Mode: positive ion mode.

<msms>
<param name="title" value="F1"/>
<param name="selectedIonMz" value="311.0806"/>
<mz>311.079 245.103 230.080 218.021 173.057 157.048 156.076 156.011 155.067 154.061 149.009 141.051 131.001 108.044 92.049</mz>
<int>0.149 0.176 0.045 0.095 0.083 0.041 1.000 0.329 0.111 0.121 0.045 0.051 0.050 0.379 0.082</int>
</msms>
[M+H]+ of C12H14N4O4S, probably Sulfadimethoxine, COc1cc(NS(=O)(=O)c2ccc(N)cc2)nc(OC)n1. Eluted at 262 s.
Annotated peaks: 92.049: C6H6N+ from *c1ccc(N)cc1; 108.044: C6H6NO+; 154.061: C6H8N3O2+ from *Nc1cc(OC)nc(OC)n1; 156.011: C6H6NO2S+ from *S(=O)(=O)c1ccc(N)cc1; 156.076: C6H10N3O2+ from *Nc1cc(OC)nc(OC)n1; 173.057: C6H9N2O4+; 218.021: C6H8N3O4S+ from *S(=O)(=O)Nc1cc(OC)nc(OC)n1; 245.103: C12H13N4O2+ (H2O2S lost); 311.079: precursor
Structure candidates for C12H14N4O4S [M+H]+, most likely first: Sulfadimethoxine, COc1cc(NS(=O)(=O)c2ccc(N)cc2)nc(OC)n1 0.78; sulphamoprine, COc1cc(OC)nc(NS(=O)(=O)c2ccc(N)cc2)n1 0.09; Sulfadoxine, COc1ncnc(NS(=O)(=O)c2ccc(N)cc2)c1OC 0.05; something else 0.08

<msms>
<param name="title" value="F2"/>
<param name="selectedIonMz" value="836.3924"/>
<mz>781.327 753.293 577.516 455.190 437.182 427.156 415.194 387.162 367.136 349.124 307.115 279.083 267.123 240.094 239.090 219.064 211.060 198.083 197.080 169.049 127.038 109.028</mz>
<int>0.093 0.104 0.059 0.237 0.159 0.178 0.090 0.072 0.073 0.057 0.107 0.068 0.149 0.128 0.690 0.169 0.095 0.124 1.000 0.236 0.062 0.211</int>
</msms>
[M+NH4]+ of C38H58O19; a weak lead is CC(=O)OCC1(OC2OC(COC(=O)C(C)C)C(OC(=O)C(C)C)C(OC(=O)C(C)C)C2OC(=O)C(C)C)OC(COC(=O)C(C)C)C(OC(C)=O)C1OC(C)=O or something close to it. Class: Organooxygen compounds. Eluted at 505 s.
Annotated peaks: 109.028: C6H5O2+; 127.038: C6H7O3+; 169.049: C8H9O4+; 197.080: C10H13O4+; 211.060: C10H11O5+; 219.064: C12H11O4+; 239.090: C12H15O5+; 267.123: C14H19O5+; 349.124: C25H17O2+; 415.194: C20H31O9+; 427.156: C27H23O5+; 437.182: C22H29O9+; 455.190: C22H31O10+
Structure candidates for C38H58O19 [M+NH4]+, most likely first: CC(=O)OCC1OC(OC2(COC(C)=O)OC(COC(C)=O)C(OC(=O)C(C)C)C2OC(=O)C(C)C)C(OC(=O)C(C)C)C(OC(=O)C(C)C)C1OC(=O)C(C)C 0.30; CC(=O)OC1C(OC2(COC(=O)C(C)C)OC(COC(=O)C(C)C)C(OC(=O)C(C)C)C2OC(C)=O)OC(COC(=O)C(C)C)C(OC(=O)C(C)C)C1OC(C)=O 0.15; CC(=O)OCC1(OC2OC(COC(=O)C(C)C)C(OC(=O)C(C)C)C(OC(=O)C(C)C)C2OC(=O)C(C)C)OC(COC(=O)C(C)C)C(OC(C)=O)C1OC(C)=O 0.06; something else 0.49

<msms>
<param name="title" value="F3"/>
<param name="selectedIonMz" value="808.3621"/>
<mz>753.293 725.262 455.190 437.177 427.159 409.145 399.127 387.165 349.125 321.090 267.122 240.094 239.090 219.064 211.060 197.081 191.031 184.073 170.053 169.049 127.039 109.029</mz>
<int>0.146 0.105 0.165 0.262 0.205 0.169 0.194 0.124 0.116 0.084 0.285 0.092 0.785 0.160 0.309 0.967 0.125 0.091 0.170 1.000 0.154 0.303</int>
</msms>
Best ion formula, uncertain: C36H58NO19+. This ion alone may not settle the call. Eluted at 474 s.
Annotated peaks: 109.029: C6H5O2+; 127.039: C6H7O3+; 169.049: C8H9O4+; 197.081: C10H13O4+; 211.060: C10H11O5+; 219.064: C12H11O4+; 239.090: C12H15O5+; 267.122: C14H19O5+; 321.090: C23H13O2+; 387.165: C18H27O9+; 399.127: C18H23O10+; 409.145: C27H21O4+; 427.159: C20H27O10+; 455.190: C22H31O10+

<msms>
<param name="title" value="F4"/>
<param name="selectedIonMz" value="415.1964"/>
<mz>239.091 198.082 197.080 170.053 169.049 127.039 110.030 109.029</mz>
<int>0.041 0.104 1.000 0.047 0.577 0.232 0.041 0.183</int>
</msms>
Best ion formula, uncertain: C20H31O9+. Eluted at 498 s.
Annotated peaks: 109.029: C6H5O2+; 127.039: C6H7O3+; 169.049: C8H9O4+; 197.080: C10H13O4+; 239.091: C12H15O5+

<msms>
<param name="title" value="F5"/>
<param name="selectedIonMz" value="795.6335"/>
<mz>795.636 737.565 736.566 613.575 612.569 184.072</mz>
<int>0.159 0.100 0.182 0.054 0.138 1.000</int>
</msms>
Best ion formula, uncertain: C44H89N2NaO6P+. Eluted at 510 s.
Annotated peaks: 736.566: C41H80NNaO6P+ (C3H9N lost); 795.636: precursor

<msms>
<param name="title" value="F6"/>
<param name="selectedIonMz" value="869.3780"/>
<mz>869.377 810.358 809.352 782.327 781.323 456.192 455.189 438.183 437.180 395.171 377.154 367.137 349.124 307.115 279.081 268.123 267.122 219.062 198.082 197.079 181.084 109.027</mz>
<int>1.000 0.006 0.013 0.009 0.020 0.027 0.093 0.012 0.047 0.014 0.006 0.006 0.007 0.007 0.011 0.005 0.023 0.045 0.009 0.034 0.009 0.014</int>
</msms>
[M+Na]+ of C40H62O19; a weak lead is CC(=O)OCC1(OC2OC(COC(=O)C(C)C)C(OC(=O)C(C)C)C(OC(=O)C(C)C)C2OC(C)=O)OC(COC(=O)C(C)C)C(OC(=O)C(C)C)C1OC(=O)C(C)C or something close to it. Eluted at 521 s.
Annotated peaks: 109.027: C4H6NaO2+; 181.084: C8H14NaO3+; 197.079: C8H14NaO4+; 219.062: C10H12NaO4+; 267.122: C14H19O5+; 279.081: C21H11O+; 395.171: C20H27O8+; 809.352: C38H58NaO17+ (C2H4O2 lost); 869.377: precursor
Structure candidates for C40H62O19 [M+Na]+, most likely first: Sucrose acetate isobutyrate, CC(=O)OCC1OC(OC2(COC(C)=O)OC(COC(=O)C(C)C)C(OC(=O)C(C)C)C2OC(=O)C(C)C)C(OC(=O)C(C)C)C(OC(=O)C(C)C)C1OC(=O)C(C)C 0.24; CC(=O)OCC1OC(OC2(COC(=O)C(C)C)OC(COC(C)=O)C(OC(=O)C(C)C)C2OC(=O)C(C)C)C(OC(=O)C(C)C)C(OC(=O)C(C)C)C1OC(=O)C(C)C 0.20; CC(=O)OCC1(OC2OC(COC(=O)C(C)C)C(OC(=O)C(C)C)C(OC(=O)C(C)C)C2OC(C)=O)OC(COC(=O)C(C)C)C(OC(=O)C(C)C)C1OC(=O)C(C)C 0.08; CCCC(=O)OCC1(OC2OC(COC(C)=O)C(OC(=O)CCC)C(OC(=O)CCC)C2OC(=O)CCC)OC(COC(C)=O)C(OC(=O)CCC)C1OC(=O)CCC 0.03; something else 0.45

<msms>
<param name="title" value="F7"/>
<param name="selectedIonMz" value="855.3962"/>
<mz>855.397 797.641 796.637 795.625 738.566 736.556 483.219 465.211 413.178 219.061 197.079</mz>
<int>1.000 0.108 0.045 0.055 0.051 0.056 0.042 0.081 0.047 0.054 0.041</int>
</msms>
Best ion formula, uncertain: C40H64NaO18+. A better scan would help confirm this. Eluted at 522 s.

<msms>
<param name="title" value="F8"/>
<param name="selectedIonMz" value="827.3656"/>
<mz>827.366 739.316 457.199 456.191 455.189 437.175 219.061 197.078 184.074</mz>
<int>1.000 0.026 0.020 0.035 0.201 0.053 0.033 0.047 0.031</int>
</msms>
Ion C38H60NaO18+, likely [M+Na]+ of C38H60O18; structure open. Eluted at 499 s.
Annotated peaks: 184.074: C9H12O4+•; 197.078: C8H14NaO4+; 219.061: C10H12NaO4+; 827.366: precursor

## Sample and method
Source given for the study: food metagenome
MS platform: maXis
Study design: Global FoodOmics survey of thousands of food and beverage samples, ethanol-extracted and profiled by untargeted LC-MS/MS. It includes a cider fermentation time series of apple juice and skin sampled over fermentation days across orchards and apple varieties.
Material: beverage
Method: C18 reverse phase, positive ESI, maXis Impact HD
Extract: ethanol-water
Title: GFOP - Food - Plate1-26;28
Tags: Food, Global FoodOmics, GFOP, Beverage
MassIVE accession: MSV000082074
